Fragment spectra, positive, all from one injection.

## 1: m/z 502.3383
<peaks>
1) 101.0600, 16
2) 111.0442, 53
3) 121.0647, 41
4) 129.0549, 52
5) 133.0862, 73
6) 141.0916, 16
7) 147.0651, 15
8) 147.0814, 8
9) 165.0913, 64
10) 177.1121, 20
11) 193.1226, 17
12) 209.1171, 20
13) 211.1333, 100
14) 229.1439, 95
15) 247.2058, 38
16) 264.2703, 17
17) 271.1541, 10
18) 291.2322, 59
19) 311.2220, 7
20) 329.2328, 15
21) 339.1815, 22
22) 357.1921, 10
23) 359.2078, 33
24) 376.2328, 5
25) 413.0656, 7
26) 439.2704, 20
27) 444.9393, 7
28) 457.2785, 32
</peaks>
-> By mass alone: 165.0913 C10H13O2+, 141.0916 C8H13O2+, 133.0862 C6H13O3+, 129.0549 C6H9O3+, 121.0647 C8H9O+, 111.0442 C6H7O2+, 101.0600 C5H9O2+. Commonly read as 133.0862 (polyethylene glycol unit), though other structures fit. Candidate ion formulas, none certain: C26H48NO8+ (88% of fragment height). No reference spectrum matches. Retention 296 s.

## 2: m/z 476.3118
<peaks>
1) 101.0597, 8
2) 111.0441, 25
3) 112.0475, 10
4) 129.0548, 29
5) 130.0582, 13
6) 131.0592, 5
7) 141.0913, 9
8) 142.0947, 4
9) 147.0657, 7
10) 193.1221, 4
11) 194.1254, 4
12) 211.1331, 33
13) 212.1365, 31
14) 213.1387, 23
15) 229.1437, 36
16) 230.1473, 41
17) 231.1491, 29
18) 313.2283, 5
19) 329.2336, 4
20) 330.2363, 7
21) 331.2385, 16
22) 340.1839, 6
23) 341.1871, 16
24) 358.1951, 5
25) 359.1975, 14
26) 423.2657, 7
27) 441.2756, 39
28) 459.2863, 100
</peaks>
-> Neutral losses: NH3 to 459.2863, H2O + NH3 to 441.2756. By mass alone: 147.0657 C6H11O4+, 141.0913 C8H13O2+, 129.0548 C6H9O3+, 111.0441 C6H7O2+, 101.0597 C5H9O2+. Formula: undetermined. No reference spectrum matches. Retention 297 s.

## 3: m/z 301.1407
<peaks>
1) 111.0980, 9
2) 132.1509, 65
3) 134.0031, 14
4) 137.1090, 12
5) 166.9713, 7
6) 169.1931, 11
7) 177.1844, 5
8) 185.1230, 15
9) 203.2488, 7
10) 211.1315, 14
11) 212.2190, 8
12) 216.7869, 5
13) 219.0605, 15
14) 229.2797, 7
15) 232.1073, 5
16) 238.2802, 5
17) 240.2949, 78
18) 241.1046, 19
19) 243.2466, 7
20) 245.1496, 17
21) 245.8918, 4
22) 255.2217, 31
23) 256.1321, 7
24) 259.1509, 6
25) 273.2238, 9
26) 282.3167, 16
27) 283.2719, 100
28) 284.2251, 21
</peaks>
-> Best ion formula, uncertain: C16H22NaO4+. Some main peaks are unassigned, so the spectrum may be mixed. Retention 300 s.

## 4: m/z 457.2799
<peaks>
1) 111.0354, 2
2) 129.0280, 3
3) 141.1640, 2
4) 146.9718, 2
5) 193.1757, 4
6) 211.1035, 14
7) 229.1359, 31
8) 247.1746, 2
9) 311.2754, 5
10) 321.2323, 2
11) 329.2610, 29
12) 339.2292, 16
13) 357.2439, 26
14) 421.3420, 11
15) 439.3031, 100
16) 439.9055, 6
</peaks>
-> Best ion formula, uncertain: C24H41O8+. A better scan would help confirm this. Some main peaks are unassigned, so the spectrum may be mixed. Retention 302 s.

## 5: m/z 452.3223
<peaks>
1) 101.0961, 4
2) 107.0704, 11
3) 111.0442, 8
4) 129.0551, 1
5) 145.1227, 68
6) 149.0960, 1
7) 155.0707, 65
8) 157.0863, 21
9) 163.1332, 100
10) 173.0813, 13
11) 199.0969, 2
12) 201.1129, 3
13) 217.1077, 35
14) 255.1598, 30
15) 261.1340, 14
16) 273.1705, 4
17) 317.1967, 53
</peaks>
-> Likely Bis[2-(2-butoxyethoxy)ethyl] hexandioate, CCCCOCCOCCOC(=O)CCCCC(=O)OCCOCCOCCCC (C22H42O8, [M+NH4]+). Retention 304 s.
Annotated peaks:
  101.0961 C6H13O+ (*CCOCCCC)
  107.0704 C4H11O3+
  111.0442 C6H7O2+
  145.1227 C8H17O2+ (*CCOCCOCCCC)
  155.0707 C8H11O3+
  157.0863 C8H13O3+
  163.1332 C8H19O3+ (*OCCOCCOCCCC)
  173.0813 C8H13O4+
  217.1077 C10H17O5+
Candidates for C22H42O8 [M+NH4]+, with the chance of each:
  Bis[2-(2-butoxyethoxy)ethyl] hexandioate, CCCCOCCOCCOC(=O)CCCCC(=O)OCCOCCOCCCC (72%)
  bis[2-[2-(2-methylpropoxy)ethoxy]ethyl] hexanedioate, CC(C)COCCOCCOC(=O)CCCCC(=O)OCCOCCOCC(C)C (7%)
  bis[2-(2-butoxyethoxy)ethyl] 3-methylpentanedioate, CCCCOCCOCCOC(=O)CC(C)CC(=O)OCCOCCOCCCC (3%)
  something else (18%)

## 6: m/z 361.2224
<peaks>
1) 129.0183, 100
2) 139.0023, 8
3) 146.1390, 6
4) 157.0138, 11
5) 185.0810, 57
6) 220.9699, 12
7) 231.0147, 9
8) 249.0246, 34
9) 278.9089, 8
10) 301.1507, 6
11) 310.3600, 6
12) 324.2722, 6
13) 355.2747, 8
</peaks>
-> Likely Tributyl citrate, CCCCOC(=O)CC(O)(CC(=O)OCCCC)C(=O)OCCCC (C18H32O7, [M+H]+). Class: Carboxylic acids and derivatives. Retention 323 s.
Annotated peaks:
  129.0183 C5H5O4+
  157.0138 C6H5O5+
  185.0810 C9H13O4+
Candidates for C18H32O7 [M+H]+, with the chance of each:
  Tributyl citrate, CCCCOC(=O)CC(O)(CC(=O)OCCCC)C(=O)OCCCC (88%)
  something else (12%)

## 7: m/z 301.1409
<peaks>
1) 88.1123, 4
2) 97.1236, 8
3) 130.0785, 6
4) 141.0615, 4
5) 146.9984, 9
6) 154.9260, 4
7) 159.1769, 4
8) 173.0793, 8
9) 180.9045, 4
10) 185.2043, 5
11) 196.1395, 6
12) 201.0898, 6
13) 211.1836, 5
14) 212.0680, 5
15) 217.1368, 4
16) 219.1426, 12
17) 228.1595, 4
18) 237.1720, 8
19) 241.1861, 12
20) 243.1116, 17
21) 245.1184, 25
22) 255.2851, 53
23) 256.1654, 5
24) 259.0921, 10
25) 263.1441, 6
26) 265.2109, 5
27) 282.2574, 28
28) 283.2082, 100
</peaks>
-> Best ion formula, uncertain: C16H22NaO4+. Some main peaks are unassigned, so the spectrum may be mixed. Retention 337 s.

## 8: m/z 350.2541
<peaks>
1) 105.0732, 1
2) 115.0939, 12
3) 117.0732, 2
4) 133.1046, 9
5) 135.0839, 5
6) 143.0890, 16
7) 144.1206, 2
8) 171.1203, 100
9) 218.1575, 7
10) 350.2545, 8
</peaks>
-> Candidate ion formulas, none certain: C18H40NOS2+ (83% of fragment height). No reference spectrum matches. Retention 338 s.

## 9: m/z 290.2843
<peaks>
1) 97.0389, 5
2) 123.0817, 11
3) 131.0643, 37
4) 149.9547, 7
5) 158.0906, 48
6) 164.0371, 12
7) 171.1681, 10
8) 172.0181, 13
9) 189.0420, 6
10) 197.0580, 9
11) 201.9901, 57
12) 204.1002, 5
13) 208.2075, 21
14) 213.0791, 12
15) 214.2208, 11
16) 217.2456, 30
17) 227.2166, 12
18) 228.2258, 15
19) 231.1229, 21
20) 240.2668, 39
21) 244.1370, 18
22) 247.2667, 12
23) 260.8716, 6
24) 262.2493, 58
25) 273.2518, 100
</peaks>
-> Best ion formula, uncertain: C20H36N+. Some main peaks are unassigned, so the spectrum may be mixed. Retention 359 s.

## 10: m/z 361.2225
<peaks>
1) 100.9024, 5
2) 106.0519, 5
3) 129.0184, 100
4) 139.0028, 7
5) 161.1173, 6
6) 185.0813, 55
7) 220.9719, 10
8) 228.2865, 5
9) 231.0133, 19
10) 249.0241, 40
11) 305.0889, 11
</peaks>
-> Likely Tributyl citrate, CCCCOC(=O)CC(O)(CC(=O)OCCCC)C(=O)OCCCC (C18H32O7, [M+H]+). Class: Carboxylic acids and derivatives. Retention 361 s.
Annotated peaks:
  129.0184 C5H5O4+
  161.1173 C8H17O3+
  185.0813 C9H13O4+
Candidates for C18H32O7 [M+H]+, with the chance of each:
  Tributyl citrate, CCCCOC(=O)CC(O)(CC(=O)OCCCC)C(=O)OCCCC (89%)
  something else (11%)

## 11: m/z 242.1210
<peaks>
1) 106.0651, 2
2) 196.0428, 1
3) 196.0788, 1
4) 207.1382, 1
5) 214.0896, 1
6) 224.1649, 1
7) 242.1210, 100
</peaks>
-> C12H20NO2S+; most likely C12H19NO2S as [M+H]+. No structure assigned. A better scan would help confirm this. Retention 363 s.
Annotated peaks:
  106.0651 C7H8N+
  196.0788 C10H14NOS+ (loss of C2H6O)
  214.0896 C10H16NO2S+ (loss of C2H4)
  242.1210 C12H20NO2S+ precursor

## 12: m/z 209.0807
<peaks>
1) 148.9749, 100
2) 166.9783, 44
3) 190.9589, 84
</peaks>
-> Likely calcium adduct ion: CaC5H17N2O4+. A better scan would help confirm this. Retention 372 s.

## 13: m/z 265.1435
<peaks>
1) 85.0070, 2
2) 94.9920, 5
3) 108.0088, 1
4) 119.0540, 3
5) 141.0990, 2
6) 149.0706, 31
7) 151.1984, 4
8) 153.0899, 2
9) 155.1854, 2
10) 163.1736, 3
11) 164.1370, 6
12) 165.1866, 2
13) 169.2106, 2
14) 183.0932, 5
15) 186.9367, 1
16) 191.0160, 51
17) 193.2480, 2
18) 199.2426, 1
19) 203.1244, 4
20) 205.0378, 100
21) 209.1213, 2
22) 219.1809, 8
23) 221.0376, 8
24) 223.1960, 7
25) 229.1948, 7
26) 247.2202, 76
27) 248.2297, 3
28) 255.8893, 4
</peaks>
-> The ion is C15H21O4+. A better scan would help confirm this. Some main peaks are unassigned, so the spectrum may be mixed. Retention 375 s.

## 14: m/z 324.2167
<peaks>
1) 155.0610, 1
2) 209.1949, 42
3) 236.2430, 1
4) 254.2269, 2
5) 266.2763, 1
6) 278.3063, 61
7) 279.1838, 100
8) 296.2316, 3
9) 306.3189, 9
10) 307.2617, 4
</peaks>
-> Best ion formula, uncertain: C18H30NO4+. Some main peaks are unassigned, so the spectrum may be mixed. Retention 378 s.

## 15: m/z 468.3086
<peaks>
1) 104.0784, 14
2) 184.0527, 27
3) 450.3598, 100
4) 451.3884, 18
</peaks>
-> Best ion formula, uncertain: C22H47NO7P+. Some main peaks are unassigned, so the spectrum may be mixed. Retention 387 s.

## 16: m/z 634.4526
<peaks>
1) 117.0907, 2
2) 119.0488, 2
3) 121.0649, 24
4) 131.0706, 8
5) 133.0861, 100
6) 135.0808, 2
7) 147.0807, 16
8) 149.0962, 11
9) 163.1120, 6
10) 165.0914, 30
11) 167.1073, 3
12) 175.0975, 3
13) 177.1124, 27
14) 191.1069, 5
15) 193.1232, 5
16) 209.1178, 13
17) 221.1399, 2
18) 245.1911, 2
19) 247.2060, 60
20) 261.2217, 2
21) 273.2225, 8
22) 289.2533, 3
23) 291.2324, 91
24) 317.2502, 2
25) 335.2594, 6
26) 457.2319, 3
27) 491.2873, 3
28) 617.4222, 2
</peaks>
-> Tentatively Nonoxynol-9, CCCCCCCCCc1ccc(OCCOCCOCCOCCOCCOCCOCCOCCOCCO)cc1 (C33H60O10, [M+NH4]+). Class: Phenol ethers. Retention 388 s.
Annotated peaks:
  121.0649 C8H9O+
  131.0706 C6H11O3+
  133.0861 C6H13O3+
  147.0807 C10H11O+
  149.0962 C10H13O+
  163.1120 C11H15O+
  165.0914 C10H13O2+
  177.1124 C8H17O4+
  191.1069 C12H15O2+
  193.1232 C12H17O2+
  209.1178 C12H17O3+
  247.2060 C17H27O+
  273.2225 C19H29O+
  291.2324 C19H31O2+
  335.2594 C21H35O3+
Candidates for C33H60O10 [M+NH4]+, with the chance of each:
  Nonoxynol-9, CCCCCCCCCc1ccc(OCCOCCOCCOCCOCCOCCOCCOCCOCCO)cc1 (52%)
  CCC(C)CCC(CC)c1ccc(OCCOCCOCCOCCOCCOCCOCCOCCOCCO)cc1 (7%)
  CCC(C)CC(C)(CC)c1ccc(OCCOCCOCCOCCOCCOCCOCCOCCOCCO)cc1 (6%)
  CCCCCCC(C)(C)c1ccc(OCCOCCOCCOCCOCCOCCOCCOCCOCCO)cc1 (5%)
  something else (30%)

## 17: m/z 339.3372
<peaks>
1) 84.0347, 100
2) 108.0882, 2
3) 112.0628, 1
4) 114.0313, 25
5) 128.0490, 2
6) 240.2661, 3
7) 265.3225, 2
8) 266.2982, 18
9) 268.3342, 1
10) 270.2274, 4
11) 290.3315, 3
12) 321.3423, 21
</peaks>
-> The ion is C21H43N2O+. A better scan would help confirm this. Some main peaks are unassigned, so the spectrum may be mixed. Retention 399 s.

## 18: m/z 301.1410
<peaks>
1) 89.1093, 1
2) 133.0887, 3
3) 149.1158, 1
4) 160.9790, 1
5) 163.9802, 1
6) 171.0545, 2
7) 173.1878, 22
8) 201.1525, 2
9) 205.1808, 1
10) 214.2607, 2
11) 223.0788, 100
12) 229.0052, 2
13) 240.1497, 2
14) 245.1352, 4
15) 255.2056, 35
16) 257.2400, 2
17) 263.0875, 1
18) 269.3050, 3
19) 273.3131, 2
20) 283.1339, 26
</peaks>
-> Best ion formula, uncertain: C16H22NaO4+. A better scan would help confirm this. Some main peaks are unassigned, so the spectrum may be mixed. Retention 405 s.

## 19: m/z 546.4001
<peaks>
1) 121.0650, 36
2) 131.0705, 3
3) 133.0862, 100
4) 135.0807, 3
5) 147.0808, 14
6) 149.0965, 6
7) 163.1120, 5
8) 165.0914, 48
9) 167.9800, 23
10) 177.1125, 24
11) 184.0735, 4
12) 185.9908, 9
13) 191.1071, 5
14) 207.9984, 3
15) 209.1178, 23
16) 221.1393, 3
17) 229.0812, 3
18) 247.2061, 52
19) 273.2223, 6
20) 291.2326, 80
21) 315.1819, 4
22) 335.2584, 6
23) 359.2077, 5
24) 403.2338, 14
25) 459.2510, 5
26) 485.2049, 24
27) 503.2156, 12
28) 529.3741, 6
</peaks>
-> [M+NH4]+ of C29H52O8; a weak lead is CCCCCCCCCc1ccc(OCCOCCOCCOCCOCCOCCOCCO)cc1 or something close to it. Retention 411 s.
Annotated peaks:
  121.0650 C8H9O+
  147.0808 C10H11O+
  149.0965 C10H13O+
  163.1120 C11H15O+
  165.0914 C10H13O2+
  191.1071 C12H15O2+
  209.1178 C12H17O3+
  247.2061 C17H27O+
  273.2223 C19H29O+
  291.2326 C19H31O2+
  359.2077 C18H31O7+
  403.2338 C20H35O8+
  529.3741 C29H53O8+ (loss of NH3)
Candidates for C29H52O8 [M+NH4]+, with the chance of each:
  CCCCCCCCCc1ccc(OCCOCCOCCOCCOCCOCCOCCO)cc1 (21%)
  CCCCCCC(C)(C)c1ccc(OCCOCCOCCOCCOCCOCCOCCO)cc1 (17%)
  something else (62%)

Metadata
Organism: Homo sapiens
MS platform: LTQ Orbitrap Velos
Study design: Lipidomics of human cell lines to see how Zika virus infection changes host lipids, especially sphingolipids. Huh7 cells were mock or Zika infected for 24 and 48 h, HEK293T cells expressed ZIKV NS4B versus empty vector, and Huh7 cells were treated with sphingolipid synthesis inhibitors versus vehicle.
Method: positive ion mode lipidomics, LC-MS/MS
Genotype: empty vector control
Material: cultured cells (lipid extract)
Strain: HEK293T cell line
Project: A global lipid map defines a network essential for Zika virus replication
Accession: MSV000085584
